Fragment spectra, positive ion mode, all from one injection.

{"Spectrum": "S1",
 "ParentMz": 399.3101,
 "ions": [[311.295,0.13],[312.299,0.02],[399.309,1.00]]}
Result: [M+Na]+ of C21H44O5; a weak lead is 2-[2-[2-(2-tridecan-7-yloxyethoxy)ethoxy]ethoxy]ethanol, CCCCCCC(CCCCCC)OCCOCCOCCOCCO or something close to it. Another ion of the same compound would help confirm this. Estimated probability 0.51. Eluted at 9.3 min.

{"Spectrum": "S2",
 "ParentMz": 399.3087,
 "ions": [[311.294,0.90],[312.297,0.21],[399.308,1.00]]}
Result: [M+Na]+ of C21H44O5; a weak lead is 2-[2-[2-(2-tridecan-7-yloxyethoxy)ethoxy]ethoxy]ethanol, CCCCCCC(CCCCCC)OCCOCCOCCOCCO or something close to it. Another ion of the same compound would help confirm this. Estimated probability 0.52. Eluted at 9.2 min.

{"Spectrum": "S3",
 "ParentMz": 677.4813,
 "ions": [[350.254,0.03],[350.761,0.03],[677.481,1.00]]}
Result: [M+Na]+ of C34H70O11; a weak lead is CCCCCCCCCCCCCCOCCOCCOCCOCCOCCOCCOCCOCCOCCOCCO or something close to it. Another ion of the same compound would help confirm this. Estimated probability 0.51. Eluted at 9.5 min.

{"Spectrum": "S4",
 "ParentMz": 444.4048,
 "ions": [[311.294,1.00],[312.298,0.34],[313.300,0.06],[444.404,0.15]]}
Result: Tentative composition C26H54NO4+. Estimated probability 0.68. Eluted at 9.4 min.
Candidates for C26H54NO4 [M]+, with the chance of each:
  CCCCCCCCCCCCCCCCCC(=O)OCC[N+](C)(C)CCOCCO (in silico), p=0.11
  not listed, p=0.89

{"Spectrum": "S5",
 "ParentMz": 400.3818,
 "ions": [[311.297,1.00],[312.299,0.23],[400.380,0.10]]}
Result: [M]+ of C24H50NO3; a weak lead is 2-hydroxyethyl-dimethyl-(2-octadecanoyloxyethyl)azanium, CCCCCCCCCCCCCCCCCC(=O)OCC[N+](C)(C)CCO or something close to it. Estimated probability 0.59. Eluted at 9.1 min.
Candidates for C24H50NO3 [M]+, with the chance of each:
  2-hydroxyethyl-dimethyl-(2-octadecanoyloxyethyl)azanium, CCCCCCCCCCCCCCCCCC(=O)OCC[N+](C)(C)CCO, p=0.59
  not listed, p=0.41

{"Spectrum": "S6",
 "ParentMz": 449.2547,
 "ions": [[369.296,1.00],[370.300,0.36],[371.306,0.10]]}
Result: [M+Na]+ of C20H42O7S; probably 2-[2-(2-tetradecoxyethoxy)ethoxy]ethyl hydrogen sulfate, CCCCCCCCCCCCCCOCCOCCOCCOS(=O)(=O)O or a near isomer. Estimated probability 0.79. Eluted at 9.0 min.
Candidates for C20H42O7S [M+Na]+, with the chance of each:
  2-[2-(2-tetradecoxyethoxy)ethoxy]ethyl hydrogen sulfate, CCCCCCCCCCCCCCOCCOCCOCCOS(=O)(=O)O, p=0.79
  not listed, p=0.21

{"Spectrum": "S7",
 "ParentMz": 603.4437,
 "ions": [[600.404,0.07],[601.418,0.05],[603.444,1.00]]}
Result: Tentative composition C31H64NaO9+. This scan alone may not settle the call. Eluted at 9.8 min.

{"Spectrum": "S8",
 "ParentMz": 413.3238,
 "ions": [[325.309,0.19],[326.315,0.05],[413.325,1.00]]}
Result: Ion C22H46NaO5+, likely [M+Na]+ of C22H46O5; structure open. Class: Organooxygen compounds. Another ion of the same compound would help confirm this. Estimated probability 0.85. Eluted at 9.6 min.

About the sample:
Study organism: Homo sapiens
Mass spectrometer: maXis
This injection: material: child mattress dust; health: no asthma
Dataset: Mattress Dust
MassIVE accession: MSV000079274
